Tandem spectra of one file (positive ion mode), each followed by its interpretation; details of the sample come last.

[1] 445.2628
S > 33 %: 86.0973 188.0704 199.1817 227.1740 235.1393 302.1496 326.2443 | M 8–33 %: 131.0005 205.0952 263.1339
By mass alone: 86.0973 C5H12N+. Formula: undetermined. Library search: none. Observed at 282 s.

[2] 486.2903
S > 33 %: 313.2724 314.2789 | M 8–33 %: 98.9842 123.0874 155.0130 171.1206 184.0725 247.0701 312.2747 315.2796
Tentative composition C22H46O9P+. What was isolated is the M+1 isotope of that ion. Observed at 421 s.

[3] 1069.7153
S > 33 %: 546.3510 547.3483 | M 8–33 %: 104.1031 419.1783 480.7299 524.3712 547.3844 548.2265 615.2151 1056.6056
Tentative composition C52H108N2NaO14P2+. This ion alone may not settle the call. Much of the strong signal is not assigned to this ion. Observed at 449 s.

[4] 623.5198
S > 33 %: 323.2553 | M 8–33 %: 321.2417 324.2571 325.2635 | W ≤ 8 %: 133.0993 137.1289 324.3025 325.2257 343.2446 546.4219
Tentative composition C36H72NaO6+. A better scan would help confirm this. Observed at 459 s.
Assigned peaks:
  343.2446: C17H36NaO5+
  323.2553: C18H36NaO3+

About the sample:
Source: Mus musculus
Acquired on: maXis
Study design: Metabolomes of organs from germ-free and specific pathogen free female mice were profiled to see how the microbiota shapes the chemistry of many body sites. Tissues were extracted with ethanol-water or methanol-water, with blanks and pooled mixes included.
This injection: extract: ethanol-water (9:1); method: extraction ethanol-water (9:1); C18 positive ESI; sex: female; health: healthy; genotype: specific pathogen free
Project: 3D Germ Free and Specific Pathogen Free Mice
Tags: mouse
MassIVE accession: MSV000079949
